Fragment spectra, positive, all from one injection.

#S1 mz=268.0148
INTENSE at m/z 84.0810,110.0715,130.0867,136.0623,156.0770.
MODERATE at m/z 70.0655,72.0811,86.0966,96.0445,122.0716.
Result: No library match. Formula: undetermined. Retention time: 15 s.

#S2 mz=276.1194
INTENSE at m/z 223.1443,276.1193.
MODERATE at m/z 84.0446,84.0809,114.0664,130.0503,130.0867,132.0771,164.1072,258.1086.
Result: The ion is C10H18N3O6+. This scan alone may not settle the call. Retention time: 16 s.

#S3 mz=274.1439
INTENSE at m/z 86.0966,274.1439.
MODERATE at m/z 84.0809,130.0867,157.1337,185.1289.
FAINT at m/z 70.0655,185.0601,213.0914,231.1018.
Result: Ion formula probably C16H20NO3+. This ion alone may not settle the call. Retention time: 32 s.

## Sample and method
Organism or sample type: Homo sapiens
Instrument: Q Exactive
Preparation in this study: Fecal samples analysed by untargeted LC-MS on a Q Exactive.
Clinical group: inflammatory bowel disease
Material: feces
Study: IBD Stool Samples Metabolomics
Tags: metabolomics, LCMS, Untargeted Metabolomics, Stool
